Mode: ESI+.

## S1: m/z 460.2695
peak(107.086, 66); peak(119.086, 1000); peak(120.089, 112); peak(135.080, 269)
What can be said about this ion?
By mass alone: 119.086 C9H11+, 107.086 C8H11+. Formula: undetermined. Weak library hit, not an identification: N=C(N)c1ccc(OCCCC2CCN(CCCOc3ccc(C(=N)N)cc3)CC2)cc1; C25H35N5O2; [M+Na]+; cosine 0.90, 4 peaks. Retention time: 308 s.

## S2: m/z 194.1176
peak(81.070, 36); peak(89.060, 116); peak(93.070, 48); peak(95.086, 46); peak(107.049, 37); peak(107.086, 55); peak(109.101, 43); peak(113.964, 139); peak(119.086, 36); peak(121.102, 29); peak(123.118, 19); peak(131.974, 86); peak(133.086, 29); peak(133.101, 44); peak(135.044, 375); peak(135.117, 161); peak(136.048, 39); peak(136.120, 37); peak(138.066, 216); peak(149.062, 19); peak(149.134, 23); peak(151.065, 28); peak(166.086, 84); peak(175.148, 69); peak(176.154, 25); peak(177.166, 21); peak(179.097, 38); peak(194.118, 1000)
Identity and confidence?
Likely formula C11H15NO2 ([M+H]+, ion C11H16NO2+). (p = 0.79). Retention time: 305 s.
Fragment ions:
- 81.070 C6H9+
- 93.070 C7H9+
- 95.086 C7H11+
- 107.049 C7H7O+
- 107.086 C8H11+
- 109.101 C8H13+
- 119.086 C9H11+
- 133.101 C10H13+
- 135.044 C8H7O2+
- 166.086 C9H12NO2+
- 194.118 precursor

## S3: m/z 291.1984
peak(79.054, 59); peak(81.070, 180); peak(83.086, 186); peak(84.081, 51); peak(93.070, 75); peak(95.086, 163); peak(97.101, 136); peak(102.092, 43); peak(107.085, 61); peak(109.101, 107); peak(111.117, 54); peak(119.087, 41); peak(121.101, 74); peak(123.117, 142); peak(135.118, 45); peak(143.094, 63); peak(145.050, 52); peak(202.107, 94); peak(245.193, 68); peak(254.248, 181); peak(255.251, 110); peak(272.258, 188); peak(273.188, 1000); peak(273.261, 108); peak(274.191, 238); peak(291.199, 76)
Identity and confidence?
Likely formula C15H30O3S ([M+H]+, ion C15H31O3S+). This scan alone may not settle the call. (p = 0.71). Retention time: 294 s.
Fragment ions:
- 79.054 C6H7+
- 81.070 C6H9+
- 83.086 C6H11+
- 93.070 C7H9+
- 95.086 C7H11+
- 97.101 C7H13+
- 107.085 C8H11+
- 109.101 C8H13+
- 111.117 C8H15+
- 245.193 C14H29OS+
- 273.188 C15H29O2S+
- 291.199 precursor

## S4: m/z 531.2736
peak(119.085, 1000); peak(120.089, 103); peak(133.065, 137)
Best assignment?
By mass alone: 119.085 C9H11+. Candidate ion formulas, none certain: C25H43N2O8S+ (100% of fragment height). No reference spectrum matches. Retention time: 316 s.

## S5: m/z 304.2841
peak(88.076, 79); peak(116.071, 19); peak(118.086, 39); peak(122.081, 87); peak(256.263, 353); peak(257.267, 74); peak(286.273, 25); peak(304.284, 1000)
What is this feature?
Tentatively N,N-bis(2-hydroxyethyl)tridecan-1-amine oxide, CCCCCCCCCCCCC[N+]([O-])(CCO)CCO or a related isomer (C17H37NO3, [M+H]+). (p = 0.67). Retention time: 323 s.
Possible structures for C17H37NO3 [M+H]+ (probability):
- N,N-bis(2-hydroxyethyl)tridecan-1-amine oxide, CCCCCCCCCCCCC[N+]([O-])(CCO)CCO: 0.67
- none of these: 0.33
Fragment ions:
- 88.076 C4H10NO+
- 116.071 C5H10NO2+
- 118.086 C5H12NO2+
- 122.081 C4H12NO3+
- 256.263 C16H34NO+
- 286.273 C17H36NO2+
- 304.284 precursor

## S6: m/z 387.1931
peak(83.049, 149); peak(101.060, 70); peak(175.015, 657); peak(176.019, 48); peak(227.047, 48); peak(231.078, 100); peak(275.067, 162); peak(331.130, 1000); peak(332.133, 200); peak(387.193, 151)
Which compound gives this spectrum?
Ion formula probably C19H32O6P+. (p = 0.66). Retention time: 311 s.
Possible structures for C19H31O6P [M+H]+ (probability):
- CC(C)(C)c1ccc(OP2(=O)OCC(CO)(CO)CO2)c(C(C)(C)C)c1 (in silico): 0.18
- none of these: 0.82
Fragment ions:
- 83.049 C5H7O+
- 101.060 C5H9O2+
- 175.015 C6H8O4P+
- 227.047 C10H12O4P+
- 231.078 C10H16O4P+
- 275.067 C11H16O6P+
- 331.130 C15H24O6P+
- 387.193 precursor

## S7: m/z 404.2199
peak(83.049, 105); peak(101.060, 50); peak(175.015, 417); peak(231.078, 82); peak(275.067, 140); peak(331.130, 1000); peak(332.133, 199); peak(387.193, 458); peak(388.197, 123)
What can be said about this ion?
Likely metal adduct ion. (p = 0.57). Retention time: 307 s.

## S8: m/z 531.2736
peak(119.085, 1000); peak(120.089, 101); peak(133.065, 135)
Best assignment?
By mass alone: 119.085 C9H11+. Candidate ion formulas, none certain: C25H43N2O8S+ (100% of fragment height). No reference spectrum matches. Retention time: 322 s.

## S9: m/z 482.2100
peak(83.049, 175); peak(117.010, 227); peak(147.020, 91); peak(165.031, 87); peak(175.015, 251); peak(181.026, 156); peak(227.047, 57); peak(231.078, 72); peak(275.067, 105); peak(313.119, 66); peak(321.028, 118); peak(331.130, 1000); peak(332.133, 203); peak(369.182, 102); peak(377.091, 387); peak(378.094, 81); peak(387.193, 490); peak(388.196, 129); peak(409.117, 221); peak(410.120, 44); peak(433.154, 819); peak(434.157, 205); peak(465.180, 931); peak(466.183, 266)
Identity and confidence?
Ion formula probably C20H38NO8P2+. Retention time: 314 s.

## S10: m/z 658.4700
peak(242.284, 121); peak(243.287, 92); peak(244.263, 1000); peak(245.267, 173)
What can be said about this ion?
Candidate ion formulas, none certain: C39H64NO7+ (67% of fragment height). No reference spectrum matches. Retention time: 317 s.

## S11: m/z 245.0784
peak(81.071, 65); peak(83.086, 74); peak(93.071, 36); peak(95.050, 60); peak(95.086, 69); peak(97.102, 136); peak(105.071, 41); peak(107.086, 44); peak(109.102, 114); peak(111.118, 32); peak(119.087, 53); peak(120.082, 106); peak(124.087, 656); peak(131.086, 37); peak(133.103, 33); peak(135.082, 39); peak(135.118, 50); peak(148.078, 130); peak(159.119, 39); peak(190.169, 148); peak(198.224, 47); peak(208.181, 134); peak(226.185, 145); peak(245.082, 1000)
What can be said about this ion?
By mass alone: 131.086 C10H11+, 109.102 C8H13+, 107.086 C8H11+, 95.086 C7H11+, 95.050 C6H7O+, 93.071 C7H9+, 83.086 C6H11+, 81.071 C6H9+. Formula: undetermined. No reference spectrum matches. Retention time: 294 s.

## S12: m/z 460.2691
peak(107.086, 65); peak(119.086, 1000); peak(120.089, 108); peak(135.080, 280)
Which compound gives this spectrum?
By mass alone: 119.086 C9H11+, 107.086 C8H11+. Formula: undetermined. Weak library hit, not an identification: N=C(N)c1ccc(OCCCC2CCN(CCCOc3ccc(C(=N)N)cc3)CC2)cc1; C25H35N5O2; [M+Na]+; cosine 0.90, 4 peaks. Retention time: 302 s.

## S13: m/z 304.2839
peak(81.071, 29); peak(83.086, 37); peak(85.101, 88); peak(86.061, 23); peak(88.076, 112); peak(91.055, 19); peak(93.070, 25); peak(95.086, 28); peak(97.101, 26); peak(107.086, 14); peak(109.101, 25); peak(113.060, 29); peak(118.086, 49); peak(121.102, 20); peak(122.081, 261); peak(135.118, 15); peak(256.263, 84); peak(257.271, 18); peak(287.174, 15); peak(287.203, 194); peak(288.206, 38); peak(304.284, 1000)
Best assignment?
Tentatively N,N-bis(2-hydroxyethyl)tridecan-1-amine oxide, CCCCCCCCCCCCC[N+]([O-])(CCO)CCO or a related isomer (C17H37NO3, [M+H]+). This scan alone may not settle the call. (p = 0.59). Retention time: 301 s.
Possible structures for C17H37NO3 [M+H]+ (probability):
- N,N-bis(2-hydroxyethyl)tridecan-1-amine oxide, CCCCCCCCCCCCC[N+]([O-])(CCO)CCO: 0.59
- none of these: 0.41
Fragment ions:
- 81.071 C6H9+
- 83.086 C6H11+
- 85.101 C6H13+
- 86.061 C4H8NO+
- 88.076 C4H10NO+
- 91.055 C7H7+
- 93.070 C7H9+
- 95.086 C7H11+
- 97.101 C7H13+
- 107.086 C8H11+
- 109.101 C8H13+
- 113.060 C6H9O2+
- 118.086 C5H12NO2+
- 122.081 C4H12NO3+
- 256.263 C16H34NO+
- 304.284 precursor

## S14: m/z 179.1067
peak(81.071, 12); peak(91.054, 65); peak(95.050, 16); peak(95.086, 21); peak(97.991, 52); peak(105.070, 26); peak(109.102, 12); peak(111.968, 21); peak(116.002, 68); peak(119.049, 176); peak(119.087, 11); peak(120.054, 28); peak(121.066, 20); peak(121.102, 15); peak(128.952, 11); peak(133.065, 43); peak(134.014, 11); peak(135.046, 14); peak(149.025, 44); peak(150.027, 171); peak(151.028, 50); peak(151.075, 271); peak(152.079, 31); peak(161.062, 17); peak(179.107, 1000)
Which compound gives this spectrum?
Likely formula C11H14O2 ([M+H]+, ion C11H15O2+). (p = 0.75). Retention time: 291 s.
Fragment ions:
- 81.071 C6H9+
- 91.054 C7H7+
- 95.050 C6H7O+
- 95.086 C7H11+
- 105.070 C8H9+
- 119.049 C8H7O+
- 133.065 C9H9O+
- 151.075 C9H11O2+
- 179.107 precursor

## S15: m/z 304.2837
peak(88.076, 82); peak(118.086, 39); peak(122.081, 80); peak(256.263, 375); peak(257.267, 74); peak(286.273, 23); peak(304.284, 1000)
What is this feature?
Tentatively N,N-bis(2-hydroxyethyl)tridecan-1-amine oxide, CCCCCCCCCCCCC[N+]([O-])(CCO)CCO or a related isomer (C17H37NO3, [M+H]+). (p = 0.68). Retention time: 317 s.
Possible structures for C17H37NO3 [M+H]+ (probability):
- N,N-bis(2-hydroxyethyl)tridecan-1-amine oxide, CCCCCCCCCCCCC[N+]([O-])(CCO)CCO: 0.68
- none of these: 0.32
Fragment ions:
- 88.076 C4H10NO+
- 118.086 C5H12NO2+
- 122.081 C4H12NO3+
- 256.263 C16H34NO+
- 286.273 C17H36NO2+
- 304.284 precursor

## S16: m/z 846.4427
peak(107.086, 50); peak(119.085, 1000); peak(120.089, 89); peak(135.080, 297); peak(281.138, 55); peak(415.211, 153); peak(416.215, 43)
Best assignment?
Ion formula probably C48H64NO12+. This ion alone may not settle the call. (p = 0.67). Retention time: 302 s.
Fragment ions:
- 107.086 C8H11+
- 119.085 C9H11+
- 135.080 C9H11O+
- 281.138 C15H21O5+
- 415.211 C24H31O6+

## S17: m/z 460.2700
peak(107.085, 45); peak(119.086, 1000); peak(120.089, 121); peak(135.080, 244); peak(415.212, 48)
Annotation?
By mass alone: 119.086 C9H11+. Formula: undetermined. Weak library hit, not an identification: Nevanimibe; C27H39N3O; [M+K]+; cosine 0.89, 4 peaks. Retention time: 321 s.

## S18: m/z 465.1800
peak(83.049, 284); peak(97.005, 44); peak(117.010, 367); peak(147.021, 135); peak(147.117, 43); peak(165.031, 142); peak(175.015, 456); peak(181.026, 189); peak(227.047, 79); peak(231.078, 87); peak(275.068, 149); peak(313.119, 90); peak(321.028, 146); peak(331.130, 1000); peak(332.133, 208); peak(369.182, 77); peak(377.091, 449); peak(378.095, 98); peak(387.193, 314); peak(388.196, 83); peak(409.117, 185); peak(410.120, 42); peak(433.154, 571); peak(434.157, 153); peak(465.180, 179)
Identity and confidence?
Ion formula probably C20H35O8P2+. This ion alone may not settle the call. (p = 0.65). Retention time: 312 s.
Fragment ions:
- 83.049 C5H7O+
- 97.005 CH6O3P+
- 147.021 C5H8O3P+
- 147.117 C11H15+
- 165.031 C5H10O4P+
- 175.015 C6H8O4P+
- 181.026 C5H10O5P+
- 227.047 C10H12O4P+
- 231.078 C10H16O4P+
- 313.119 C15H22O5P+
- 321.028 C11H15O7P2+
- 369.182 C19H30O5P+
- 377.091 C15H23O7P2+
- 409.117 C16H27O8P2+
- 433.154 C19H31O7P2+
- 465.180 precursor

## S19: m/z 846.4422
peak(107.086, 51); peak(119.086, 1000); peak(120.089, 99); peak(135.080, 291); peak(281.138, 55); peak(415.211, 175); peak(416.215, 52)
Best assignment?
By mass alone: 119.086 C9H11+, 107.086 C8H11+. Formula: undetermined. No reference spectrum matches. Retention time: 320 s.

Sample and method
Organisms in the study include: Homo sapiens, Propionibacterium acnes
Acquired on: Q Exactive
Preparation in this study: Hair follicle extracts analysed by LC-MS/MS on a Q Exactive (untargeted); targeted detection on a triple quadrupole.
Project: hair follicles propimycin detection
Repository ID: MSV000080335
